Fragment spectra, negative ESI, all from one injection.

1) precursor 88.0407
(59.014,6) = C2H3O2- (loss of CH3N)
(71.014,4) = C3H3O2- (loss of NH3)
(80.960,2)
(88.041,100) = precursor
Result: Ion C3H6NO2-, likely [M-H]- of C3H7NO2; structure open. RT 7.9 min. Collision energy 40.
Ranked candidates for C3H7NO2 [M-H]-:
Alanine, CC(N)C(=O)O: 34%
beta-Alanine, NCCC(=O)O: 3%
something else: 63%

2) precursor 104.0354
(59.014,41) = C2H3O2- acetate or sugar cross-ring ion
(60.017,54)
(72.009,74) = C2H2NO2- (loss of CH4O)
(72.993,46) = C2HO3- (loss of CH5N)
(74.025,100) = C2H4NO2- glycinate
(90.982,32)
(104.035,71) = precursor
Result: [M-H]- of C3H7NO3, probably SERINE, NC(CO)C(=O)O. RT 8.1 min. Collision energy 40.
Ranked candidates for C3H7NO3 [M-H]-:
SERINE, NC(CO)C(=O)O: 85%
something else: 15%

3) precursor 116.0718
(59.014,2) = C2H3O2- (loss of C3H7N)
(73.030,19) = C3H5O2- (loss of C2H5N)
(74.025,2) = C2H4NO2- (loss of C3H6)
(79.894,1)
(103.066,2)
(109.130,1)
(116.072,100) = precursor
Result: Composition C5H10NO2-; not identified further. This scan alone may not settle the call. RT 8.3 min. Collision energy 40.

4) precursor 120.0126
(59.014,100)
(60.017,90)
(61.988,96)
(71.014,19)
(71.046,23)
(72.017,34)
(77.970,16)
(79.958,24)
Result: Tentative composition C3H6NO2S-. The spectrum may be mixed. RT 8.3 min. Collision energy 40.

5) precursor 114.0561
(60.901,1)
(66.035,2) = C4H4N- (loss of CH4O2)
(71.014,6) = C3H3O2- (loss of C2H5N)
(114.056,100) = precursor
Result: Tentative composition C5H8NO2-. RT 8.4 min. Collision energy 40.

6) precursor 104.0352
(59.014,40) = C2H3O2- acetate or sugar cross-ring ion
(60.017,100)
(72.009,96) = C2H2NO2- (loss of CH4O)
(74.025,96) = C2H4NO2- glycinate
Result: [M-H]- of C3H7NO3, probably SERINE, NC(CO)C(=O)O. Class: Carboxylic acids and derivatives. The spectrum may be mixed. RT 8.4 min. Collision energy 40.
Ranked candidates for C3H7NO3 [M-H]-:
SERINE, NC(CO)C(=O)O: 87%
something else: 13%

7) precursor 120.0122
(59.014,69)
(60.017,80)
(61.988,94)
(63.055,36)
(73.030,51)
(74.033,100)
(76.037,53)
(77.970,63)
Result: Tentative composition C3H6NO2S-. This scan alone may not settle the call. The spectrum may be mixed. RT 8.4 min. Collision energy 40.

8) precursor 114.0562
(56.034,1)
(66.035,1) = C4H4N- (loss of CH4O2)
(71.014,2) = C3H3O2- (loss of C2H5N)
(114.056,100) = precursor
Result: Tentative composition C5H8NO2-. RT 8.5 min. Collision energy 40.

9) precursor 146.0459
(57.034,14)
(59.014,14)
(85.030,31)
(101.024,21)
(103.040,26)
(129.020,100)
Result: Precursor loses NH3 to 129.020. Low-mass fragments fit 129.020 C5H5O4-, 103.040 C4H7O3-, 101.024 C4H5O3-, 85.030 C4H5O2-, 59.014 C2H3O2-, 57.034 C3H5O-. No confident formula. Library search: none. The spectrum may be mixed. RT 8.5 min. Collision energy 40.

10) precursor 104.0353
(50.979,25)
(59.014,38) = C2H3O2- (loss of CH3NO)
(60.017,63)
(72.009,100) = C2H2NO2- (loss of CH4O)
(74.025,56) = C2H4NO2- (loss of CH2O)
(74.033,51)
(104.035,99) = precursor
Result: [M-H]- of C3H7NO3; best candidate, uncertain: SERINE, NC(CO)C(=O)O. RT 8.6 min. Collision energy 40.
Ranked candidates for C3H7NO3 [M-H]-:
SERINE, NC(CO)C(=O)O: 56%
something else: 44%

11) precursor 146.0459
(102.056,100) = C4H8NO2- (loss of CO2)
(128.035,55) = C5H6NO3- (loss of H2O)
(146.046,30) = precursor
Result: [M-H]- of C5H9NO4; a weak lead is glutamic acid, NC(CCC(=O)O)C(=O)O or something close to it. RT 8.9 min. Collision energy 40.
Ranked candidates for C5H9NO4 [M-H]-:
glutamic acid, NC(CCC(=O)O)C(=O)O: 48%
threo-beta-Methylaspartic acid, CC(C(=O)O)C(N)C(=O)O: 8%
3-Aminopentanedioic acid, NC(CC(=O)O)CC(=O)O: 6%
something else: 38%

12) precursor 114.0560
(66.035,1) = C4H4N- (loss of CH4O2)
(102.943,1)
(114.056,100) = precursor
Result: Ion C5H8NO2-, likely [M-H]- of C5H9NO2; structure open. This scan alone may not settle the call. RT 9.1 min. Collision energy 40.
Ranked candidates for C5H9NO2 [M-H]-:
N-(3-oxo-propylidenyl)-ethanolamine, O=CCC=NCCO: 7%
CC(O)CC1NC1=O (in silico): 4%
something else: 89%

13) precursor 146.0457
(59.014,13) = C2H3O2- acetate or sugar cross-ring ion
(65.032,8)
(89.025,17) = C3H5O3- (loss of C2H3NO)
(102.035,10)
(102.056,100) = C4H8NO2- (loss of CO2)
(128.035,41) = C5H6NO3- (loss of H2O)
(146.046,24) = precursor
Result: [M-H]- of C5H9NO4, probably glutamic acid, NC(CCC(=O)O)C(=O)O. Class: Carboxylic acids and derivatives. RT 9.3 min. Collision energy 40.
Ranked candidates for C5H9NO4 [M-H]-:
glutamic acid, NC(CCC(=O)O)C(=O)O: 85%
something else: 15%

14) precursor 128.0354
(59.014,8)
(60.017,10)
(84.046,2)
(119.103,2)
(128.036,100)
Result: Tentative composition C5H6NO3-. RT 9.4 min. Collision energy 40.

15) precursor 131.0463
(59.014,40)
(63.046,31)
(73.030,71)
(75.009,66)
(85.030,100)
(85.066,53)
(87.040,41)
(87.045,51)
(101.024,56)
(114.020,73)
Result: Ion C4H7N2O3-, likely [M-H]- of C4H8N2O3; structure open. RT 9.5 min. Collision energy 40.

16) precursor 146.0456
(60.945,28)
(89.025,35) = C3H5O3- (loss of C2H3NO)
(102.056,100) = C4H8NO2- (loss of CO2)
(128.035,75) = C5H6NO3- (loss of H2O)
(146.046,55) = precursor
Result: Ion C5H8NO4-, likely [M-H]- of C5H9NO4; structure open. RT 9.5 min. Collision energy 40.
Ranked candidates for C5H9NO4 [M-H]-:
glutamic acid, NC(CCC(=O)O)C(=O)O: 18%
threo-beta-Methylaspartic acid, CC(C(=O)O)C(N)C(=O)O: 7%
3-Aminopentanedioic acid, NC(CC(=O)O)CC(=O)O: 4%
something else: 71%

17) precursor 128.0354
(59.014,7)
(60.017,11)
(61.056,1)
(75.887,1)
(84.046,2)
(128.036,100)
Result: Tentative composition C5H6NO3-. RT 9.5 min. Collision energy 40.

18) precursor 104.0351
(50.958,24)
(52.956,26)
(54.962,32)
(72.009,70) = C2H2NO2- (loss of CH4O)
(74.025,100) = C2H4NO2- (loss of CH2O)
(104.035,88) = precursor
Result: [M-H]- of C3H7NO3; a weak lead is SERINE, NC(CO)C(=O)O or something close to it. Class: Carboxylic acids and derivatives. RT 9.6 min. Collision energy 40.
Ranked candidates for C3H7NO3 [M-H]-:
SERINE, NC(CO)C(=O)O: 48%
2,3-dihydroxypropanamide, NC(=O)C(O)CO: 8%
something else: 44%

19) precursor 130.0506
(88.041,100) = C3H6NO2- (loss of C2H2O)
(114.099,16)
(130.051,28) = precursor
Result: Tentative composition C5H8NO3-. The spectrum may be mixed. RT 9.7 min. Collision energy 40.

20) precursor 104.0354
(52.918,37)
(72.009,79) = C2H2NO2- (loss of CH4O)
(74.025,100) = C2H4NO2- (loss of CH2O)
(87.086,42)
(104.035,69) = precursor
Result: Ion C3H6NO3-, likely [M-H]- of C3H7NO3; structure open. RT 9.8 min. Collision energy 40.
Ranked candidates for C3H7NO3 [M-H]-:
SERINE, NC(CO)C(=O)O: 20%
2,3-dihydroxypropanamide, NC(=O)C(O)CO: 5%
something else: 75%

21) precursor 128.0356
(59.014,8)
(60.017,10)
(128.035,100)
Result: Tentative composition C5H6NO3-. RT 9.9 min. Collision energy 40.

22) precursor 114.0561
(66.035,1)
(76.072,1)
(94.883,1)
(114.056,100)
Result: Composition C5H8NO2-; not identified further. This scan alone may not settle the call. RT 10.1 min. Collision energy 40.

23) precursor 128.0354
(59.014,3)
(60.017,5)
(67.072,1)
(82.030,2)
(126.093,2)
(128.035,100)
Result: Tentative composition C5H6NO3-. This scan alone may not settle the call. RT 10.1 min. Collision energy 40.

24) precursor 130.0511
(66.941,15)
(86.062,21) = C4H8NO- (loss of CO2)
(88.041,100) = C3H6NO2- (loss of C2H2O)
(93.052,15)
(119.869,20)
(130.051,25) = precursor
Result: Composition C5H8NO3-; not identified further. This scan alone may not settle the call. The spectrum may be mixed. RT 10.6 min. Collision energy 40.

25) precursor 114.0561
(71.014,3) = C3H3O2- (loss of C2H5N)
(84.108,1)
(106.948,1)
(114.056,100) = precursor
Result: Ion C5H8NO2-, likely [M-H]- of C5H9NO2; structure open. This scan alone may not settle the call. RT 10.8 min. Collision energy 40.

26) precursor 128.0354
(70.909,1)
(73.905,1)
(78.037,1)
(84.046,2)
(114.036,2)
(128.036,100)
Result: Composition C5H6NO3-; not identified further. This scan alone may not settle the call. RT 10.8 min. Collision energy 40.

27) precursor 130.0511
(88.041,100) = C3H6NO2- (loss of C2H2O)
(112.960,14)
(130.051,41) = precursor
Result: Composition C5H8NO3-; not identified further. Class: Carboxylic acids and derivatives. This scan alone may not settle the call. The spectrum may be mixed. RT 11.3 min. Collision energy 40.

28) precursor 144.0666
(59.014,14) = C2H3O2- (loss of C4H7NO)
(61.988,100)
(87.009,12) = C3H3O3- (loss of C3H7N)
(102.056,16) = C4H8NO2- (loss of C2H2O)
Result: Tentative composition C6H10NO3-. RT 11.4 min. Collision energy 40.

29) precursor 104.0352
(59.014,43) = C2H3O2- acetate or sugar cross-ring ion
(72.009,100) = C2H2NO2- (loss of CH4O)
(74.025,54) = C2H4NO2- glycinate
(104.036,47) = precursor
Result: [M-H]- of C3H7NO3, probably SERINE, NC(CO)C(=O)O. Class: Carboxylic acids and derivatives. RT 11.7 min. Collision energy 40.
Ranked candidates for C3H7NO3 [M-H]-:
SERINE, NC(CO)C(=O)O: 88%
something else: 12%

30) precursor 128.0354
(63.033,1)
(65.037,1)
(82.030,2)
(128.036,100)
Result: Composition C5H6NO3-; not identified further. This scan alone may not settle the call. RT 11.7 min. Collision energy 40.

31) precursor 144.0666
(57.034,9) = C3H5O- (loss of C3H5NO2)
(59.014,18) = C2H3O2- (loss of C4H7NO)
(61.988,100)
(85.030,10) = C4H5O2- (loss of C2H5NO)
(87.009,16) = C3H3O3- (loss of C3H7N)
(102.056,32) = C4H8NO2- (loss of C2H2O)
(102.881,12)
Result: Tentative composition C6H10NO3-. RT 11.8 min. Collision energy 40.

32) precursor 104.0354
(60.017,38)
(72.009,100) = C2H2NO2- (loss of CH4O)
(74.025,38) = C2H4NO2- (loss of CH2O)
(81.089,26)
(83.110,30)
(104.035,41) = precursor
Result: Ion C3H6NO3-, likely [M-H]- of C3H7NO3; structure open. RT 11.8 min. Collision energy 40.
Ranked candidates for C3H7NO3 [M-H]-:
SERINE, NC(CO)C(=O)O: 41%
2-hydroxy-2-methoxyacetamide, COC(O)C(N)=O: 8%
1-amino-1,3-dihydroxypropan-2-one, NC(O)C(=O)CO: 5%
something else: 46%

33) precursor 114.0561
(66.035,2) = C4H4N- (loss of CH4O2)
(71.014,2) = C3H3O2- (loss of C2H5N)
(114.056,100) = precursor
Result: Tentative composition C5H8NO2-. RT 11.9 min. Collision energy 40.

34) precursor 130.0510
(53.936,14)
(88.041,100) = C3H6NO2- (loss of C2H2O)
(101.050,17)
(113.145,20)
Result: Tentative composition C5H8NO3-. The spectrum may be mixed. RT 12.2 min. Collision energy 40.

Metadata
Organism or sample type: Mus musculus
Mass spectrometer: Thermo Q Exactive Orbitrap
Sample: material: tumor interstitial fluid (pancreatic ductal adenocarcinoma); time: 2 hours after treatment; treatment: vehicle (saline, oral gavage); chromatography: HILIC; XBridge Amide (100 x 4.6mm,3.5um)
Dataset: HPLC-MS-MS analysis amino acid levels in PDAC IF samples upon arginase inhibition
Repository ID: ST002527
